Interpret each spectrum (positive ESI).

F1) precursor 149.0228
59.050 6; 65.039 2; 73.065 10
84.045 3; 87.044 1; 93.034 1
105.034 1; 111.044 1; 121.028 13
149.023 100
Composition C8H5O3+; not identified further. RT 2.5 min.

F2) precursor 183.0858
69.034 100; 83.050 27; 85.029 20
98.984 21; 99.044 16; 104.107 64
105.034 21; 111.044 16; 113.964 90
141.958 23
Tentatively Mannitol, OCC(O)C(O)C(O)C(O)CO or a related isomer (C6H14O6, [M+H]+). Some main peaks are unassigned, so the spectrum may be mixed. RT 2.5 min.

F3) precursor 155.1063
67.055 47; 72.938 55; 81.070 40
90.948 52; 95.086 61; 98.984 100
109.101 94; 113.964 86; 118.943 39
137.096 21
Likely formula C9H14O2 ([M+H]+, ion C9H15O2+). RT 2.5 min.

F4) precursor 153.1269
59.050 29 <C3H7O+ (C7H10 lost)>; 69.034 100 <C4H5O+ (C6H12 lost)>; 73.065 71 <C4H9O+ (C6H8 lost)>
89.060 28; 93.070 35 <C7H9+ (C3H8O lost)>; 97.065 28 <C6H9O+ (C4H8 lost)>
107.086 30 <C8H11+ (C2H6O lost)>; 111.044 37; 135.117 29 <C10H15+ (H2O lost)>
153.127 59 <C10H17O+ precursor>
Likely formula C10H16O ([M+H]+, ion C10H17O+). RT 2.5 min.
Structure candidates for C10H16O [M+H]+, most likely first: 1(7),8-p-Menthadien-2-ol, C=C1CCC(C(=C)C)CC1O: 0.06; Myrtenol, CC1(C)C2CC=C(CO)C1C2: 0.06; Verbenol, CC1=CC(O)C2CC1C2(C)C: 0.06; Pinocarveol, C=C1C(O)CC2CC1C2(C)C: 0.06; not listed: 0.76

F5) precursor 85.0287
52.994 2; 57.034 10 <C3H5O+ (CO lost)>; 57.070 2
67.017 3 <C4H3O+ (H2O lost)>; 67.055 3; 69.034 2
71.074 4; 85.029 100 <C4H5O2+ precursor>
Likely formula C4H4O2 ([M+H]+, ion C4H5O2+). RT 2.5 min.

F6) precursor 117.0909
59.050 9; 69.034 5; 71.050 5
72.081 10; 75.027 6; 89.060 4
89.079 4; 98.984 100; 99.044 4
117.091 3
Likely formula C6H12O2 ([M+H]+, ion C6H13O2+). Some main peaks are unassigned, so the spectrum may be mixed. RT 2.5 min.

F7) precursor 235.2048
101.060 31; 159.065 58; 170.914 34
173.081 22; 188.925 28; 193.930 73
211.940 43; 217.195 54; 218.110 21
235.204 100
Mass differences fit H2O to 217.195. RT 2.6 min.

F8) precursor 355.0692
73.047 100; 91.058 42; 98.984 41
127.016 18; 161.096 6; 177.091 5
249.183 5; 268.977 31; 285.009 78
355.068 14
Reads as siloxane background ion. RT 2.6 min.

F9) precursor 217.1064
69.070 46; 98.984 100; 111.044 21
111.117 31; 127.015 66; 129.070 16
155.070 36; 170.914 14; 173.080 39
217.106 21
Composition C10H17O5+; not identified further. This scan alone may not settle the call. RT 2.6 min.

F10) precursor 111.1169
55.018 8; 55.055 29 <C4H7+ (C4H8 lost)>; 68.998 28
69.034 7; 69.070 100 <C5H9+ (C3H6 lost)>; 83.050 30
88.005 14; 91.054 14; 93.070 23
97.010 6
Tentative composition C8H15+. Possibly formed in the source. RT 2.6 min.

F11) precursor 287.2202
69.070 100 <C5H9+>; 95.049 22 <C6H7O+>; 98.984 17
107.049 17 <C7H7O+>; 111.117 84 <C8H15+>; 113.964 26
119.086 85 <C9H11+>; 130.979 9; 135.081 26 <C9H11O+>
181.990 10
Likely 2,2,4-Trimethyl-1,3-pentadienol diisobutyrate, CC(C)C(=O)OCC(C)(C)C(OC(=O)C(C)C)C(C)C (C16H30O4, [M+H]+). RT 2.6 min.
Structure candidates for C16H30O4 [M+H]+, most likely first: 2,2,4-Trimethyl-1,3-pentadienol diisobutyrate, CC(C)C(=O)OCC(C)(C)C(OC(=O)C(C)C)C(C)C: 0.81; not listed: 0.19

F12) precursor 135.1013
59.050 7 <C3H7O+ (C3H8O2 lost)>; 73.065 100 <C4H9O+ from *CCOCC>; 89.060 21 <C4H9O2+ (C2H6O lost)>
Likely 2-(2-Ethoxyethoxy)ethanol, CCOCCOCCO (C6H14O3, [M+H]+). Class: Organooxygen compounds. RT 2.6 min.
Structure candidates for C6H14O3 [M+H]+, most likely first: 2-(2-Ethoxyethoxy)ethanol, CCOCCOCCO: 0.80; not listed: 0.20

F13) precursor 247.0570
85.029 21 <C4H5O2+>; 97.029 6 <C5H5O2+>; 98.984 100 <H4O4P+>
127.015 11 <C2H8O4P+>; 173.021 25 <C3H10O6P+ (C3H6O2 lost)>
[M+H]+ of C6H15O8P; best candidate, uncertain: glycero-3-phospho-(1'-glycerol), O=P(O)(OCC(O)CO)OCC(O)CO. RT 2.6 min.
Structure candidates for C6H15O8P [M+H]+, most likely first: glycero-3-phospho-(1'-glycerol), O=P(O)(OCC(O)CO)OCC(O)CO: 0.53; bis(1,3-dihydroxypropan-2-yl) hydrogen phosphate, O=P(O)(OC(CO)CO)OC(CO)CO: 0.07; O=P(O)(OCC(O)CO)OC(CO)CO: 0.04; not listed: 0.36

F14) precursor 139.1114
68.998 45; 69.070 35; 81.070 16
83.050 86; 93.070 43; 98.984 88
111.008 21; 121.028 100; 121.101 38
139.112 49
Likely formula C9H14O ([M+H]+, ion C9H15O+). RT 2.6 min.

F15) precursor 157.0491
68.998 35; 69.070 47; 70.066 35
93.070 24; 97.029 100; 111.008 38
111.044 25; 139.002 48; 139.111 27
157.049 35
Mass differences fit CH2O2 to 111.044, C2H6O to 111.008, C2H4O2 to 97.029. By mass alone: 111.044 C6H7O2+, 111.008 C5H3O3+, 97.029 C5H5O2+, 69.070 C5H9+. RT 2.6 min.

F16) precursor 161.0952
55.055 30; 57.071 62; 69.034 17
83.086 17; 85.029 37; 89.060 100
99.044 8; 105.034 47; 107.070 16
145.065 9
Tentative composition C11H13O+. Possibly formed in the source. RT 2.6 min.

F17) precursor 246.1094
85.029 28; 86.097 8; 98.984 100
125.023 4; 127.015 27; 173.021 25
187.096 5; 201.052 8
Tentative formulas, best first: C7H21NO6P+ (score 0.67, explains 85%); C12H17NNaO3+ (score 0.10, explains 88%). If C7H21NO6P+: fragment formulas: 201.052 C5H14O6P+, 173.021 C3H10O6P+, 127.015 C2H8O4P+, 98.984 H4O4P+, 86.097 C5H12N+, 85.029 C4H5O2+. RT 2.6 min.

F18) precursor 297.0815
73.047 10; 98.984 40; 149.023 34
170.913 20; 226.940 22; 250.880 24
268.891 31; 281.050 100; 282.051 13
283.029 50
No confident match or formula. RT 2.6 min.

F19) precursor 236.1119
95.086 51 <C7H11+>; 101.060 12 <C5H9O2+>; 159.065 100 <C7H11O4+ (C2H7NO2 lost)>
161.132 12; 175.148 13; 177.164 29
191.180 17; 195.930 12; 217.194 71
218.198 15
[M+NH4]+ of C9H14O6; best candidate, uncertain: triacetin, CC(=O)OCC(COC(C)=O)OC(C)=O. RT 2.7 min.
Structure candidates for C9H14O6 [M+NH4]+, most likely first: triacetin, CC(=O)OCC(COC(C)=O)OC(C)=O: 0.51; 1,1-diacetyloxypropan-2-yl acetate, CC(=O)OC(C)C(OC(C)=O)OC(C)=O: 0.15; not listed: 0.34

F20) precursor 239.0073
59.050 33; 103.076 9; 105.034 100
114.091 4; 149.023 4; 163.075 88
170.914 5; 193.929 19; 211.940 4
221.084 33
By mass alone: 59.050 C3H7O+. RT 2.7 min.

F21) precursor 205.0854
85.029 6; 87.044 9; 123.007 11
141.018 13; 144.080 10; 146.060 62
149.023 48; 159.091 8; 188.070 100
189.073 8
Tentative composition C12H13O3+. This scan alone may not settle the call. Some main peaks are unassigned, so the spectrum may be mixed. RT 2.7 min.

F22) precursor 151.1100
59.050 6 <C3H7O+ (C7H8 lost)>; 73.065 12 <C4H9O+ (C6H6 lost)>; 81.070 7 <C6H9+ (C4H6O lost)>
89.060 10; 93.070 6 <C7H9+ (C3H6O lost)>; 107.086 6 <C8H11+ (C2H4O lost)>
109.065 100 <C7H9O+ (C3H6 lost)>; 123.080 26 <C8H11O+ (C2H4 lost)>; 135.101 6
151.111 20 <C10H15O+ precursor>
Likely formula C10H14O ([M+H]+, ion C10H15O+). RT 2.7 min.
Structure candidates for C10H14O [M+H]+, most likely first: 2-Methyl-5-(prop-1-en-2-yl)cyclohex-3-enone, C=C(C)C1C=CC(C)C(=O)C1: 0.43; 1s-(-)-Verbenone, CC1=CC(=O)C2CC1C2(C)C: 0.09; Carvone, C=C(C)C1CC=C(C)C(=O)C1: 0.04; not listed: 0.44

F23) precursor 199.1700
55.055 5 <C4H7+>; 69.034 11 <C4H5O+>; 69.070 100 <C5H9+>
74.097 12; 83.049 4; 83.086 6 <C6H11+>
98.984 14; 111.117 56 <C8H15+ (C4H8O2 lost)>; 127.015 5
147.065 4
Likely formula C12H22O2 ([M+H]+, ion C12H23O2+). RT 2.7 min.

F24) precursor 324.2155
69.034 8 <C4H5O+>; 85.029 14 <C4H5O2+>; 97.029 100 <C5H5O2+>
98.984 4; 113.035 37; 149.023 34 <C8H5O3+>
164.995 4; 179.045 19; 195.005 20
227.066 17
Tentatively Dipentyl phthalate, CCCCCOC(=O)c1ccccc1C(=O)OCCCCC or a related isomer (C18H26O4, [M+NH4]+). Class: Benzene and substituted derivatives. RT 2.7 min.
Structure candidates for C18H26O4 [M+NH4]+, most likely first: Dipentyl phthalate, CCCCCOC(=O)c1ccccc1C(=O)OCCCCC: 0.37; Monoisodecyl phthalate, CC(C)CCCCCCCOC(=O)c1ccccc1C(=O)O: 0.06; Diisopentyl phthalate, CC(C)CCOC(=O)c1ccccc1C(=O)OCCC(C)C: 0.05; CCC(C)COC(=O)c1ccccc1C(=O)OCC(C)CC: 0.04; not listed: 0.48

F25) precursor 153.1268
59.050 31 <C3H7O+ (C7H10 lost)>; 69.034 100 <C4H5O+ (C6H12 lost)>; 73.065 41 <C4H9O+ (C6H8 lost)>
93.070 32 <C7H9+ (C3H8O lost)>; 97.065 27 <C6H9O+ (C4H8 lost)>; 107.086 32 <C8H11+ (C2H6O lost)>
109.101 26 <C8H13+ (C2H4O lost)>; 111.044 42; 125.059 29
153.127 52 <C10H17O+ precursor>
Likely formula C10H16O ([M+H]+, ion C10H17O+). RT 2.7 min.
Structure candidates for C10H16O [M+H]+, most likely first: 1(7),8-p-Menthadien-2-ol, C=C1CCC(C(=C)C)CC1O: 0.06; Myrtenol, CC1(C)C2CC=C(CO)C1C2: 0.06; Verbenol, CC1=CC(O)C2CC1C2(C)C: 0.06; Pinocarveol, C=C1C(O)CC2CC1C2(C)C: 0.06; not listed: 0.76

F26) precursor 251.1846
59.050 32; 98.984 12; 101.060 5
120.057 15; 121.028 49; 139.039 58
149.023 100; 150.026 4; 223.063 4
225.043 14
Tentative composition C12H27O5+. This spectrum alone may not be enough to confirm it. Some main peaks are unassigned, so the spectrum may be mixed. RT 2.7 min.

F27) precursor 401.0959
98.984 100 <H4O4P+>; 127.015 81 <C2H8O4P+>; 201.052 26 <C5H14O6P+>
Tentative composition C10H27O12P2+. RT 2.7 min.
Structure candidates for C5H13O6P [2M+H]+, most likely first: 2,3-dihydroxypropyl ethyl hydrogen phosphate, CCOP(=O)(O)OCC(O)CO: 0.30; 1,3-dihydroxypropan-2-yl ethyl hydrogen phosphate, CCOP(=O)(O)OC(CO)CO: 0.19; not listed: 0.51

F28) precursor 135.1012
59.050 9 <C3H7O+ (C3H8O2 lost)>; 69.034 3; 73.065 100 <C4H9O+ from *CCOCC>
89.060 21 <C4H9O2+ (C2H6O lost)>; 95.049 4; 107.049 5
107.086 4
Likely 2-(2-Ethoxyethoxy)ethanol, CCOCCOCCO (C6H14O3, [M+H]+). Class: Organooxygen compounds. RT 2.8 min.
Structure candidates for C6H14O3 [M+H]+, most likely first: 2-(2-Ethoxyethoxy)ethanol, CCOCCOCCO: 0.80; not listed: 0.20

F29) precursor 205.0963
85.029 9 <C4H5O2+>; 87.044 9 <C4H7O2+>; 123.008 10
141.018 18; 144.080 11 <C10H10N+ (CH3NO2 lost)>; 146.060 65 <C9H8NO+ (C2H5NO lost)>
149.023 47; 159.092 9 <C10H11N2+ tryptophan immonium>; 188.070 100 <C11H10NO2+ (NH3 lost)>
189.074 7
Likely Tryptophan, NC(Cc1c[nH]c2ccccc12)C(=O)O (C11H12N2O2, [M+H]+). Class: Indoles and derivatives. RT 2.8 min.
Structure candidates for C11H12N2O2 [M+H]+, most likely first: Tryptophan, NC(Cc1c[nH]c2ccccc12)C(=O)O: 0.81; not listed: 0.19

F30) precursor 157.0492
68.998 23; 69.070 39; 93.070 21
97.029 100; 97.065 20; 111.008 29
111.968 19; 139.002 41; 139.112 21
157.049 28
Mass differences fit C2H6O to 111.008, C2H4O2 to 97.029. By mass alone: 111.008 C5H3O3+, 97.065 C6H9O+, 97.029 C5H5O2+, 69.070 C5H9+. RT 2.8 min.

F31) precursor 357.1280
70.029 36 <C3H4NO+>; 161.096 25 <C11H13O+>; 177.091 20 <C11H13O2+>
179.070 100 <C10H11O3+>; 196.096 65 <C10H14NO3+>; 206.081 32 <C11H12NO3+>
224.092 18 <C11H14NO4+>; 225.074 32; 242.102 41 <C11H16NO5+>
249.184 29
Tentative composition C15H21N2O8+. RT 2.8 min.

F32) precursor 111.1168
55.019 7; 55.055 28 <C4H7+ (C4H8 lost)>; 67.055 7 <C5H7+ (C3H8 lost)>
68.997 20; 69.070 100 <C5H9+ (C3H6 lost)>; 83.049 19
83.086 6 <C6H11+ (C2H4 lost)>; 88.005 8; 91.054 13
93.070 24
Tentative composition C8H15+. Possibly formed in the source. RT 2.8 min.

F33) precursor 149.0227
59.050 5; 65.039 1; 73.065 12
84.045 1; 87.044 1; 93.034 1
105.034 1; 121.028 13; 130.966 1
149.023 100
Composition C8H5O3+; not identified further. RT 2.8 min.

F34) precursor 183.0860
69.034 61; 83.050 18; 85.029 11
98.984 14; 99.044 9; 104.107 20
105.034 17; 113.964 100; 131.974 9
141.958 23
Composition C6H15O6+; not identified further. Some main peaks are unassigned, so the spectrum may be mixed. RT 2.8 min.

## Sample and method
The study covers: Bacteria, Fungi
Instrument: Q Exactive Plus
Setting: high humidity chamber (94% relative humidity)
Material: building material coupon swab
Data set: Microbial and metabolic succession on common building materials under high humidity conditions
